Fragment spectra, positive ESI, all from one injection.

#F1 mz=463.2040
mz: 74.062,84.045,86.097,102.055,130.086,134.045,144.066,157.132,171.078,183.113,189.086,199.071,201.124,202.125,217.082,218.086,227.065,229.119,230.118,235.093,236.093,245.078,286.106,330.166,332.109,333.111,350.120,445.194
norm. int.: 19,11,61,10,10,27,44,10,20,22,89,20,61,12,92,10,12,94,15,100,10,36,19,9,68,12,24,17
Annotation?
Likely formula C18H30N4O10 ([M+H]+, ion C18H31N4O10+). A better scan would help confirm this. Retention time: 0.5 min.
Fragment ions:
- 74.062: C3H8NO+
- 84.045: C4H6NO+
- 86.097: C5H12N+
- 102.055: C4H8NO2+
- 130.086: C6H12NO2+
- 134.045: C4H8NO4+
- 144.066: C6H10NO3+
- 171.078: C7H11N2O3+
- 183.113: C9H15N2O2+
- 189.086: C7H13N2O4+
- 199.071: C8H11N2O4+
- 201.124: C9H17N2O3+
- 217.082: C8H13N2O5+
- 229.119: C10H17N2O4+
- 230.118: C14H16NO2+
- 235.093: C8H15N2O6+
- 236.093: C12H14NO4+
- 245.078: C9H13N2O6+
- 330.166: C14H24N3O6+
- 332.109: C12H18N3O8+
- 350.120: C12H20N3O9+
- 445.194: C18H29N4O9+ loss of H2O

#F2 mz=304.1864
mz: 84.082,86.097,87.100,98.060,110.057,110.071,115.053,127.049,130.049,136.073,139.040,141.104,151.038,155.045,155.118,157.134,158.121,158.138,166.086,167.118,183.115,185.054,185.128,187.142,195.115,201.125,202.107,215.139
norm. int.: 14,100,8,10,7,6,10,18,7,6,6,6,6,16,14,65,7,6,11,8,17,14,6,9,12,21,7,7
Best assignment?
Low-mass fragments fit 86.097 C5H12N+, 84.082 C5H10N+. Candidate ion formulas, none certain: C13H26N3O5+ 0.13. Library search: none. Retention time: 0.6 min.

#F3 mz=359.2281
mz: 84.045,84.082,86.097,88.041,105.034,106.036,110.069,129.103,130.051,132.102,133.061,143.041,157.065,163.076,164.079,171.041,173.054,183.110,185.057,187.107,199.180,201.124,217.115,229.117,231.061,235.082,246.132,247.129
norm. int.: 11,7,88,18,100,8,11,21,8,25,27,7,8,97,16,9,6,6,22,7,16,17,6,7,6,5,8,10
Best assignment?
Likely formula C16H30N4O5 ([M+H]+, ion C16H31N4O5+). Retention time: 0.9 min.
Structure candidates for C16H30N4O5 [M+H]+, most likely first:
- Ile-Leu-Asn, CCC(C)C(N)C(=O)NC(CC(C)C)C(=O)NC(CC(N)=O)C(=O)O, p=6%
- Leu-Leu-Asn, CC(C)CC(N)C(=O)NC(CC(C)C)C(=O)NC(CC(N)=O)C(=O)O, p=6%
- none of these, p=88%
Fragment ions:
- 84.045: C4H6NO+
- 84.082: C5H10N+
- 86.097: C5H12N+
- 88.041: C3H6NO2+
- 105.034: C7H5O+
- 129.103: C6H13N2O+
- 130.051: C5H8NO3+
- 132.102: C6H14NO2+
- 133.061: C4H9N2O3+
- 157.065: C11H9O+
- 163.076: C10H11O2+
- 171.041: C6H7N2O4+
- 183.110: C4H15N4O4+
- 185.057: C7H9N2O4+
- 187.107: C8H15N2O3+
- 199.180: C11H23N2O+
- 201.124: C9H17N2O3+
- 229.117: C10H17N2O4+
- 246.132: C11H20NO5+
- 247.129: C10H19N2O5+

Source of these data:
Sample origin: Homo sapiens
Instrument: maXis
Study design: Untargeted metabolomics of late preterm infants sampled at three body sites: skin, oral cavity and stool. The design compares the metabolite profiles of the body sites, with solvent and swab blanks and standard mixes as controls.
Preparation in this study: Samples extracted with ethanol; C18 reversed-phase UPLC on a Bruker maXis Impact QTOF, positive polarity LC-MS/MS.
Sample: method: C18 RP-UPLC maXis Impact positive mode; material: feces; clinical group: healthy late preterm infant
